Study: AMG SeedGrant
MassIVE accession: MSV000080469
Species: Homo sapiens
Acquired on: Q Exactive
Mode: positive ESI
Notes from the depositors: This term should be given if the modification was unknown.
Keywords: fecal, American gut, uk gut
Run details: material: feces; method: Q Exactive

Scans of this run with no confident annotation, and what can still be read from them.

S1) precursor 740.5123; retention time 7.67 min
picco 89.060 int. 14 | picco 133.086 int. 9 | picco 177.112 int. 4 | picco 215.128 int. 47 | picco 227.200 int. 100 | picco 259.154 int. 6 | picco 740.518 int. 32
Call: Small ions: 133.086 C6H13O3+, 89.060 C4H9O2+.

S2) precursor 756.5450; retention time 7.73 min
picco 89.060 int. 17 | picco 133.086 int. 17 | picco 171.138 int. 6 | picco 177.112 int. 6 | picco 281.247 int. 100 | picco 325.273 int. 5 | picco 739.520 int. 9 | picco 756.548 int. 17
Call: Small ions: 171.138 C10H19O2+, 133.086 C6H13O3+, 89.060 C4H9O2+. Often a marker: 133.086 (polyethylene glycol unit), 89.060 (polyethylene glycol unit); isomers are possible.

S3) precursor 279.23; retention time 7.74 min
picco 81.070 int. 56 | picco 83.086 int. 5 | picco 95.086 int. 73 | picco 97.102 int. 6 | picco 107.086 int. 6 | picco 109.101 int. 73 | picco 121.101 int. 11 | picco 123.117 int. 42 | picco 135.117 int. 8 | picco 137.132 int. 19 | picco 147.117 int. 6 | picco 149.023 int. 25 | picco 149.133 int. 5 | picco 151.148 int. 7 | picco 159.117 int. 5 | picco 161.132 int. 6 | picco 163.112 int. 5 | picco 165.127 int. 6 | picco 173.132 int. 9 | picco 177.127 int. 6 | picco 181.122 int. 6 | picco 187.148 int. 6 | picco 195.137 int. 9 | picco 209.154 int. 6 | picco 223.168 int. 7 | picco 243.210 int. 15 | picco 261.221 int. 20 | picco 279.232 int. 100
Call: Small ions: 165.127 C11H17O+, 163.112 C11H15O+, 161.132 C12H17+, 151.148 C11H19+, 149.133 C11H17+, 137.132 C10H17+, 135.117 C10H15+, 123.117 C9H15+, 97.102 C7H13+, 83.086 C6H11+.

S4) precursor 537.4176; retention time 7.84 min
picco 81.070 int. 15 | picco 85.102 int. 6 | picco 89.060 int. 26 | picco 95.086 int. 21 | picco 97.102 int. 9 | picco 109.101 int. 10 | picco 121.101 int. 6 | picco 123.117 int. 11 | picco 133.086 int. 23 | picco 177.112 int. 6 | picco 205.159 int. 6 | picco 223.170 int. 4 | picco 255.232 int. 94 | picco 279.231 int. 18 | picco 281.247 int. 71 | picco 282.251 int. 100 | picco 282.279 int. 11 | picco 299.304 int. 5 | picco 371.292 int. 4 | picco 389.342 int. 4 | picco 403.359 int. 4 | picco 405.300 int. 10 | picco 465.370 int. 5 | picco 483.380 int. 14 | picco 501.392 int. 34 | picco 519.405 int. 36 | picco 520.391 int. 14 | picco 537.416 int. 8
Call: Small ions: 133.086 C6H13O3+, 123.117 C9H15+, 121.101 C9H13+, 109.101 C8H13+, 95.086 C7H11+, 89.060 C4H9O2+, 85.102 C6H13+, 81.070 C6H9+. Often a marker: 133.086 (polyethylene glycol unit), 89.060 (polyethylene glycol unit); isomers are possible.

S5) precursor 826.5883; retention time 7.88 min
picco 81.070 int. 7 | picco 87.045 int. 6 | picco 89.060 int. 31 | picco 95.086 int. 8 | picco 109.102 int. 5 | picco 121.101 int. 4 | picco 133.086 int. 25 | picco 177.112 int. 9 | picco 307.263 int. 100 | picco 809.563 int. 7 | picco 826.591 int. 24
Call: Small ions: 133.086 C6H13O3+, 109.102 C8H13+, 95.086 C7H11+, 89.060 C4H9O2+, 87.045 C4H7O2+, 81.070 C6H9+. Often a marker: 133.086 (polyethylene glycol unit), 89.060 (polyethylene glycol unit); isomers are possible.

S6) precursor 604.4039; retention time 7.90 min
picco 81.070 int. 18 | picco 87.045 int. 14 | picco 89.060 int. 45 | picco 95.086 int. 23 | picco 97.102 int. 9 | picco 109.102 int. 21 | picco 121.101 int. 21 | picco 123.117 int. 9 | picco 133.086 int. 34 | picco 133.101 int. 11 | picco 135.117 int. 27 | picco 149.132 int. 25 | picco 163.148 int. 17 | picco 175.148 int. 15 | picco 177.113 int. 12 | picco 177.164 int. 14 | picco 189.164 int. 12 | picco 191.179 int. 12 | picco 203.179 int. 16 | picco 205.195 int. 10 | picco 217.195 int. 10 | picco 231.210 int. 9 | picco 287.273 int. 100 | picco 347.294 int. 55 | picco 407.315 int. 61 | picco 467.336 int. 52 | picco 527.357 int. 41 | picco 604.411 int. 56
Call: Small ions: 163.148 C12H19+, 149.132 C11H17+, 135.117 C10H15+, 133.101 C10H13+, 133.086 C6H13O3+, 123.117 C9H15+, 121.101 C9H13+, 109.102 C8H13+, 97.102 C7H13+, 95.086 C7H11+, 89.060 C4H9O2+, 87.045 C4H7O2+, 81.070 C6H9+. Often a marker: 133.086 (polyethylene glycol unit), 89.060 (polyethylene glycol unit); isomers are possible.

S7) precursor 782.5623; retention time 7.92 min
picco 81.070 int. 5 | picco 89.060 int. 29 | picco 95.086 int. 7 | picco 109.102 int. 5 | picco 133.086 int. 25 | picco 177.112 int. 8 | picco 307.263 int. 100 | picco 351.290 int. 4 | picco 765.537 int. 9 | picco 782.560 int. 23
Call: Small ions: 133.086 C6H13O3+, 95.086 C7H11+, 89.060 C4H9O2+, 81.070 C6H9+. Often a marker: 133.086 (polyethylene glycol unit), 89.060 (polyethylene glycol unit); isomers are possible.

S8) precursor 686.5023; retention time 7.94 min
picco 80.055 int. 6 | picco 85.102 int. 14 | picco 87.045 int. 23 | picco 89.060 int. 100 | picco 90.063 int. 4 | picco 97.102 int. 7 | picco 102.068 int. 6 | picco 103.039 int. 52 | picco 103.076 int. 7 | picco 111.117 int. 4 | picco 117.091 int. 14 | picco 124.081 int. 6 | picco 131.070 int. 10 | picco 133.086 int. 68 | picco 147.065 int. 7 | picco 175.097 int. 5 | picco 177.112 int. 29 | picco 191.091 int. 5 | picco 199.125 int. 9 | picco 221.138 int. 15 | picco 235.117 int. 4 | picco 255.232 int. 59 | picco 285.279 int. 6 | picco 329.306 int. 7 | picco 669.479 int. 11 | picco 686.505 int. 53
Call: Small ions: 147.065 C6H11O4+, 133.086 C6H13O3+, 131.070 C6H11O3+, 117.091 C6H13O2+, 103.076 C5H11O2+, 103.039 C4H7O3+, 97.102 C7H13+, 89.060 C4H9O2+, 87.045 C4H7O2+, 85.102 C6H13+. Often a marker: 133.086 (polyethylene glycol unit), 89.060 (polyethylene glycol unit); isomers are possible.
